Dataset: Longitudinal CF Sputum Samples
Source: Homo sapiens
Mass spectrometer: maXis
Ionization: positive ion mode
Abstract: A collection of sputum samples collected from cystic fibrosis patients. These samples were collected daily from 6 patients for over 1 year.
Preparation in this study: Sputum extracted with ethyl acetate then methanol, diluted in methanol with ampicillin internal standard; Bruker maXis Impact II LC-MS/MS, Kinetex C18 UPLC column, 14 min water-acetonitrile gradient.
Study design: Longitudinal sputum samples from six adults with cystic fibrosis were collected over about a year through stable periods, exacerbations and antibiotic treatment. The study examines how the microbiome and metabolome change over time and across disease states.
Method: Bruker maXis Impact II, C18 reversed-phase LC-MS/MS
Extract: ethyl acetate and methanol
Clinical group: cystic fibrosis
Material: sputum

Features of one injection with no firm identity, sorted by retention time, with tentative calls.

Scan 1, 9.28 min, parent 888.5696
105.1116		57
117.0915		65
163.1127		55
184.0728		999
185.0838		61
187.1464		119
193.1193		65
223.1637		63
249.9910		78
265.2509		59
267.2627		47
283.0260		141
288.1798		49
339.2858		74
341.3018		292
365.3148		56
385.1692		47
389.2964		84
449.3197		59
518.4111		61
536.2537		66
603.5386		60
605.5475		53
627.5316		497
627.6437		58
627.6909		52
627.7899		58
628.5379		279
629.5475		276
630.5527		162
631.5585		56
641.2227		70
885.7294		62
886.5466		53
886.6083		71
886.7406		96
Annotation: Best ion formula, uncertain: C50H83NO10P+. (p = 0.58).
Peak assignments: 117.0915: C6H13O2+; 265.2509: C18H33O+; 288.1798: C14H26NO5+; 365.3148: C20H46O3P+; 605.5475: C39H73O4+; 627.5316: C41H71O4+; 628.5379: C37H75NO4P+; 629.5475: C41H73O4+

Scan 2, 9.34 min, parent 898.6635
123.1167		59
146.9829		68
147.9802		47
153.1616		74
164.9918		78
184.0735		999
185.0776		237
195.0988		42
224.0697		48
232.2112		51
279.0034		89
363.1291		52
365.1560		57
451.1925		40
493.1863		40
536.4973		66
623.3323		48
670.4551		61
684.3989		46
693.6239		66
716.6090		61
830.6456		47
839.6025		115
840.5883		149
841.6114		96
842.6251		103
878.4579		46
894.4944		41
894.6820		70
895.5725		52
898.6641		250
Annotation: A weak lead: PC O-46:9, C54H92NO7P, [M+H]+. A better scan would help confirm this. (p = 0.68).
Peak assignments: 123.1167: C9H15+; 146.9829: C4H4O4P+; 147.9802: C3H3NO4P+; 224.0697: C14H10NO2+; 279.0034: C12H8O6P+; 670.4551: C40H65NO5P+; 830.6456: C50H89NO6P+ loss of C4H4O; 840.5883: C50H83NO7P+ loss of C4H10; 841.6114: C51H86O7P+ loss of C3H7N; 898.6641: C54H93NO7P+ (precursor)

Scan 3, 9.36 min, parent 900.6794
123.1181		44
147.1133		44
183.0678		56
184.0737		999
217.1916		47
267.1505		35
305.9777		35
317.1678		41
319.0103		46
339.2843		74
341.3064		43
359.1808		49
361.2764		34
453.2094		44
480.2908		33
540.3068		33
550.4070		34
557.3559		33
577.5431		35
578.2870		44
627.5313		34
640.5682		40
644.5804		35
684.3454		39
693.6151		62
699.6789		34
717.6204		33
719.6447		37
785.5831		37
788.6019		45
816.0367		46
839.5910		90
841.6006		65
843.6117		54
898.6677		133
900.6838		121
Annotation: Best ion formula, uncertain: C54H95NO7P+. A better scan would help confirm this. (p = 0.73).
Peak assignments: 359.1808: C28H23+; 900.6838: C54H95NO7P+ (precursor)

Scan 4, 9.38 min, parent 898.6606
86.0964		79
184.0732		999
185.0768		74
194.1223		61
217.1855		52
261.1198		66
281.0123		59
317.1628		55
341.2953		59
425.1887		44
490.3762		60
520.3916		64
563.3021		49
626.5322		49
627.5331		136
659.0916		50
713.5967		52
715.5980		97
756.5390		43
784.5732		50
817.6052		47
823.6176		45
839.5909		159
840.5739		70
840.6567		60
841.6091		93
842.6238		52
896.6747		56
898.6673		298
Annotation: A weak lead: PC O-46:9, C54H92NO7P, [M+H]+. A better scan would help confirm this. (p = 0.68).
Peak assignments: 86.0964: C5H12N+; 520.3916: C31H55NO3P+; 627.5331: C41H71O4+; 784.5732: C51H79NO3P+; 817.6052: C49H86O7P+ loss of C5H7N; 839.5909: C51H84O7P+ loss of C3H9N; 840.6567: C52H91NO5P+ loss of C2H2O2; 841.6091: C51H86O7P+ loss of C3H7N; 898.6673: C54H93NO7P+ (precursor)

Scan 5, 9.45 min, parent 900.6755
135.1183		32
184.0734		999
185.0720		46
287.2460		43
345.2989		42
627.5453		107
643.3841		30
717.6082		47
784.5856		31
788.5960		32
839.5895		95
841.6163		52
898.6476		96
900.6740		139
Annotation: A weak lead: PC O-46:8, C54H94NO7P, [M+H]+. A better scan would help confirm this. (p = 0.65).
Peak assignments: 345.2989: C20H41O4+; 900.6740: C54H95NO7P+ (precursor)

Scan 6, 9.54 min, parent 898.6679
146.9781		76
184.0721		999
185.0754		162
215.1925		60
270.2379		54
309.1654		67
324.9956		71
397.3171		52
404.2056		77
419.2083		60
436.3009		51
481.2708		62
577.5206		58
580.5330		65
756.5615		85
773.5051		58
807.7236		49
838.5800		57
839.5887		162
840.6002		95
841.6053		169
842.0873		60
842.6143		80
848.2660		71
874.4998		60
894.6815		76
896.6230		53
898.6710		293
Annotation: Best ion formula, uncertain: C54H93NO7P+. (p = 0.58).
Peak assignments: 436.3009: C32H38N+; 839.5887: C51H84O7P+ loss of C3H9N; 841.6053: C51H86O7P+ loss of C3H7N; 898.6710: C54H93NO7P+ (precursor)

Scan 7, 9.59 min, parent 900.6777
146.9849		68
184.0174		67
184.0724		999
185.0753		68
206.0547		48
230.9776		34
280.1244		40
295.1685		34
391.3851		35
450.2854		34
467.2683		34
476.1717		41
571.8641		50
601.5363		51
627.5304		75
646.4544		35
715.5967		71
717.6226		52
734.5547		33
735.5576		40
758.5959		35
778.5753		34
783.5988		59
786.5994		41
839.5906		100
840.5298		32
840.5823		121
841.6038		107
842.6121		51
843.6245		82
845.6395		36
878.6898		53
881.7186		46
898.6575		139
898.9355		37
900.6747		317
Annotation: Best ion formula, uncertain: C54H95NO7P+. A better scan would help confirm this. (p = 0.72).
Peak assignments: 146.9849: C4H4O4P+; 627.5304: C41H71O4+; 841.6038: C51H86O7P+ loss of C3H9N; 843.6245: C51H88O7P+ loss of C3H7N; 900.6747: C54H95NO7P+ (precursor)

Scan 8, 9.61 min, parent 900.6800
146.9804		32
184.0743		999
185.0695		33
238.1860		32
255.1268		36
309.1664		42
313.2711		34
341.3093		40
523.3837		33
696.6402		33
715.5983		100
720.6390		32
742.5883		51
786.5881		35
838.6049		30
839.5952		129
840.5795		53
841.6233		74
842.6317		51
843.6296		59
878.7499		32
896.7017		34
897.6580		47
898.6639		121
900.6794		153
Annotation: A weak lead: PC O-46:8, C54H94NO7P, [M+H]+. (p = 0.54).
Peak assignments: 742.5883: C46H81NO4P+; 843.6296: C51H88O7P+ loss of C3H7N; 900.6794: C54H95NO7P+ (precursor)

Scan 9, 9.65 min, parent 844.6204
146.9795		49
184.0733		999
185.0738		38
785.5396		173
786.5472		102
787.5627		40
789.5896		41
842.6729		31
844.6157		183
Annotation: Best ion formula, uncertain: C48H88NNaO7P+. (p = 0.52).
Peak assignments: 785.5396: C45H79NaO7P+ loss of C3H9N; 786.5472: C45H80NaO7P+•; 787.5627: C45H81NaO7P+ loss of C3H7N; 844.6157: C48H88NNaO7P+ (precursor)

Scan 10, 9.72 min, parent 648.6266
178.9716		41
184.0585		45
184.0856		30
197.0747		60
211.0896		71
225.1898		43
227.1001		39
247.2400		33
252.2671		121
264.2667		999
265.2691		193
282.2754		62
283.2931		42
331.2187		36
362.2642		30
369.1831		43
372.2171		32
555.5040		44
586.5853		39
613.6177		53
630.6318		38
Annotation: Likely formula C42H81NO3 ([M+H]+, ion C42H82NO3+). Likely class: Sphingolipids. A better scan would help confirm this. (p = 0.87).
Peak assignments: 252.2671: C17H34N+; 264.2667: C18H34N+

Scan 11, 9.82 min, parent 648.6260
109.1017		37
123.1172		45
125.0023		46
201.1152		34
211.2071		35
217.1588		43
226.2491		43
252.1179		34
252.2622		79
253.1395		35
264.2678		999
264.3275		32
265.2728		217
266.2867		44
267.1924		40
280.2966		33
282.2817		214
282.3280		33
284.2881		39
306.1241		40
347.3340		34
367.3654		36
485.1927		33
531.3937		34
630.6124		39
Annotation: Likely formula C42H81NO3 ([M+H]+, ion C42H82NO3+). A better scan would help confirm this. (p = 0.82).
Peak assignments: 123.1172: C9H15+; 217.1588: C15H21O+; 264.2678: C18H34N+

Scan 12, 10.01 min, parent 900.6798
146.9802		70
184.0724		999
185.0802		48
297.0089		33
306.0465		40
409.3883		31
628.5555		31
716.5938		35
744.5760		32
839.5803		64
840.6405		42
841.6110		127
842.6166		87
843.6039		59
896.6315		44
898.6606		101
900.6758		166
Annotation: Best ion formula, uncertain: C54H95NO7P+. A better scan would help confirm this. (p = 0.72).
Peak assignments: 185.0802: C9H13O4+; 841.6110: C51H86O7P+ loss of C3H9N; 900.6758: C54H95NO7P+ (precursor)

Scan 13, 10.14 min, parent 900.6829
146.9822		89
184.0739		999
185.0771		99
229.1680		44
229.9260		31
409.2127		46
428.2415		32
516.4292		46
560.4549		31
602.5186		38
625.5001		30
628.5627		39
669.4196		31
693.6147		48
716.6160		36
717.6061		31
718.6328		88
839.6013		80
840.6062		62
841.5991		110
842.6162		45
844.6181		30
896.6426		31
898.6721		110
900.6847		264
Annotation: A weak lead: PC O-46:8, C54H94NO7P, [M+H]+. A better scan would help confirm this. (p = 0.69)

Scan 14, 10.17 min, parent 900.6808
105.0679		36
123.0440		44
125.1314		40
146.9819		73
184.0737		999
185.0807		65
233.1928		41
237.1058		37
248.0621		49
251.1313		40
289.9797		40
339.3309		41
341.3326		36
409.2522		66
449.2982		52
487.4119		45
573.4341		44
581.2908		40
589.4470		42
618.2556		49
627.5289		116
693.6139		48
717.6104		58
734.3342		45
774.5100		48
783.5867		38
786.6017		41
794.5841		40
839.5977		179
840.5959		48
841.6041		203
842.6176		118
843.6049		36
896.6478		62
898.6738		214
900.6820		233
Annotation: A weak lead: PC O-46:8, C54H94NO7P, [M+H]+. (p = 0.58).
Peak assignments: 123.0440: C7H7O2+; 125.1314: C9H17+; 185.0807: C9H13O4+; 409.2522: C30H33O+; 487.4119: C32H55O3+; 841.6041: C51H86O7P+ loss of C3H9N; 842.6176: C51H87O7P+•; 900.6820: C54H95NO7P+ (precursor)

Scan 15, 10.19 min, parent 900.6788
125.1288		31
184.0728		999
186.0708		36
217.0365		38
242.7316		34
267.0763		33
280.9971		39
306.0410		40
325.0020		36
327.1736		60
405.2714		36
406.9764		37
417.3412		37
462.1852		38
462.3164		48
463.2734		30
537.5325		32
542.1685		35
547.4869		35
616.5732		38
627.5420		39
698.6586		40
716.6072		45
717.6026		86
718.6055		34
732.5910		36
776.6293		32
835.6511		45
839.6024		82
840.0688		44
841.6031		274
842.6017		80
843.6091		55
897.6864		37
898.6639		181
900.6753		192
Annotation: A weak lead: PC O-46:8, C54H94NO7P, [M+H]+. A better scan would help confirm this. (p = 0.68).
Peak assignments: 327.1736: C24H23O+; 462.3164: C34H40N+; 835.6511: C50H92O7P+ loss of C4H3N; 841.6031: C51H86O7P+ loss of C3H9N; 842.6017: C50H85NO7P+ loss of C4H10; 900.6753: C54H95NO7P+ (precursor)

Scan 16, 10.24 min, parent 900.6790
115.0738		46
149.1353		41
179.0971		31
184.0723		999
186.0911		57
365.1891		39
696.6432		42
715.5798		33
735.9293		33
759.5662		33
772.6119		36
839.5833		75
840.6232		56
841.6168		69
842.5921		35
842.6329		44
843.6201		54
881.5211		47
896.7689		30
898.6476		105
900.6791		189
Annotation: A weak lead: PC O-46:8, C54H94NO7P, [M+H]+. A better scan would help confirm this. (p = 0.68).
Peak assignments: 186.0911: C12H12NO+; 840.6232: C51H87NO6P+ loss of C3H8O; 843.6201: C51H88O7P+ loss of C3H7N; 900.6791: C54H95NO7P+ (precursor)
